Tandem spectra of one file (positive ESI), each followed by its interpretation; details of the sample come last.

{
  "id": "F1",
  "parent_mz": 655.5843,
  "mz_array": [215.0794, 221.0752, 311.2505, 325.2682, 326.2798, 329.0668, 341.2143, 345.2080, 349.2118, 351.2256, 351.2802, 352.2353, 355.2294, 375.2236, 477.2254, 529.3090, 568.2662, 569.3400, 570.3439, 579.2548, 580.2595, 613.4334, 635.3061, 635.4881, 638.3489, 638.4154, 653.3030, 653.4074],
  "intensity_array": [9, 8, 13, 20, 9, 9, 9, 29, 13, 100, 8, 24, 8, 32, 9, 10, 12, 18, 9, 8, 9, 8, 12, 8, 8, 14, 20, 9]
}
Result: Tentative composition C38H80NaO6+. This scan alone may not settle the call. Some main peaks are unassigned, so the spectrum may be mixed. Retention time: 8.7 min.

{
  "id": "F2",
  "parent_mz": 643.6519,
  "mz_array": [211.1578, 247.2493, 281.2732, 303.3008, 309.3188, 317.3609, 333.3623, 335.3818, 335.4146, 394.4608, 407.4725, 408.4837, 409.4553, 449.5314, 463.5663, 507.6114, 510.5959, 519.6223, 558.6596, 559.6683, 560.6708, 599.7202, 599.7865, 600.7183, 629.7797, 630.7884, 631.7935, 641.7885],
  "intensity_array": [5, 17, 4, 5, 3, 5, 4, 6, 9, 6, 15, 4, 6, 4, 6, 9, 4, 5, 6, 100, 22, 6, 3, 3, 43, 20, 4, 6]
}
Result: Reads as inorganic or metal-containing ion. Confidence 0.80. Retention time: 12.0 min.

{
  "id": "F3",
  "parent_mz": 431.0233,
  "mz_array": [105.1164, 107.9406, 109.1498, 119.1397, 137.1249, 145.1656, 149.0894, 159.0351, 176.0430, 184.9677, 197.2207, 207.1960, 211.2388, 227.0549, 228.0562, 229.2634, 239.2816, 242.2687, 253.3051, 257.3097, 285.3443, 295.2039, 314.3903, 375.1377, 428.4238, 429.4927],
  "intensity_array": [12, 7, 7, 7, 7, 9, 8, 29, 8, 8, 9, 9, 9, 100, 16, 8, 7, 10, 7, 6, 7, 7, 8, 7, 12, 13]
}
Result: Reads as inorganic or metal-containing ion. This scan alone may not settle the call. Confidence 0.66. Retention time: 11.2 min.

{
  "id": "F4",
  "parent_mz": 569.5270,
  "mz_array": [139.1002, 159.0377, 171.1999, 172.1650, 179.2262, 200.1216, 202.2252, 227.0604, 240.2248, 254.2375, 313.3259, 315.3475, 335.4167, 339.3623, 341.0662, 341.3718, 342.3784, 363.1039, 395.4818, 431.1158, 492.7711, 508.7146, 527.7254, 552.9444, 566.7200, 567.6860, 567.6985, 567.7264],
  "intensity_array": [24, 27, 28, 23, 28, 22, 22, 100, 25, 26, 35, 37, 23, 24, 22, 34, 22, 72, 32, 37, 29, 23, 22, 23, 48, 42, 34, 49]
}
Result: Reads as inorganic or metal-containing ion. This scan alone may not settle the call. Confidence 0.68. Retention time: 11.3 min.

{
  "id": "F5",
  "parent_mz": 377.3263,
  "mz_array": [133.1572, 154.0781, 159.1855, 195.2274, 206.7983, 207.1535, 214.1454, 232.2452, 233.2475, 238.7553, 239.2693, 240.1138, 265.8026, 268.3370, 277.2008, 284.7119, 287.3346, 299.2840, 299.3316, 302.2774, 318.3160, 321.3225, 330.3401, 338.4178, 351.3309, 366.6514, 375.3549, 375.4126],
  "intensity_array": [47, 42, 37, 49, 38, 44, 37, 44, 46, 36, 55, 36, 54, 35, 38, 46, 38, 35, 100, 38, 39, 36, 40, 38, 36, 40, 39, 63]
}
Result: Tentative composition C21H45O5+. Another ion of the same compound would help confirm this. Retention time: 7.2 min.

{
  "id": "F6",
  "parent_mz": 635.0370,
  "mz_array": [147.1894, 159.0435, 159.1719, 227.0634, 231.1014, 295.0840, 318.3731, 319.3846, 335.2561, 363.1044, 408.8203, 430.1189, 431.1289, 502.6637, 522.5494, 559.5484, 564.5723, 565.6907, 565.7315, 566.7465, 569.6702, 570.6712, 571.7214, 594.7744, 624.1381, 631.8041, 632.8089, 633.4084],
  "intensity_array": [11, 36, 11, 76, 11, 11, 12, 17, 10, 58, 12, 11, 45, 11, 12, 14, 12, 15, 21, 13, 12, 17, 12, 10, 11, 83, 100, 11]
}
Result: Reads as inorganic or metal-containing ion. This scan alone may not settle the call. Confidence 0.60. Retention time: 12.4 min.

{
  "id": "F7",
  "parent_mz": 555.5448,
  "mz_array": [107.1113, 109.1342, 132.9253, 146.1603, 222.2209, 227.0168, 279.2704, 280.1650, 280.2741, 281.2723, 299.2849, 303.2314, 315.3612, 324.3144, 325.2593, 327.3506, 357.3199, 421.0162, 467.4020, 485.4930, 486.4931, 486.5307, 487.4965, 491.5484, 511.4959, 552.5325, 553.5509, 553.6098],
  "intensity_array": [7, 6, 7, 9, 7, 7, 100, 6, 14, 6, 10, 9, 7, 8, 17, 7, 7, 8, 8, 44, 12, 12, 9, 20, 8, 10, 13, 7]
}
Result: Tentative composition C34H71N2O3+. Another ion of the same compound would help confirm this. Confidence 0.51. Retention time: 10.7 min.
Fragment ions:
- 222.2209 C15H28N+
- 279.2704 C19H35O+
- 485.4930 C31H65O3+
- 486.4931 C30H64NO3+

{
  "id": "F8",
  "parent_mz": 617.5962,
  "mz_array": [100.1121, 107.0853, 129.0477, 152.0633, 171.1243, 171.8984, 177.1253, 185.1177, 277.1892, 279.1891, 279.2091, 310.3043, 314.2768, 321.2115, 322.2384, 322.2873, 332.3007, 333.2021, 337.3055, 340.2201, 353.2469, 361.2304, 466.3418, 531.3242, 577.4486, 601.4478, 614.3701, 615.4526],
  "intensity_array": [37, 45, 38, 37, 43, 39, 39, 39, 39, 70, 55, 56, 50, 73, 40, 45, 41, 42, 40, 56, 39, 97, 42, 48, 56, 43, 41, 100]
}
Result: The ion is C38H78N2NaO2+. Another ion of the same compound would help confirm this. Retention time: 9.3 min.

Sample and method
Organism: Cyanobacteria
Acquired on: maXis
Preparation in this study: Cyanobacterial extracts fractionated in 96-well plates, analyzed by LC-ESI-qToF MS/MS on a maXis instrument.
Run details: method: LC-ESI-qToF MS/MS, maXis
Study: Cyanobacteria
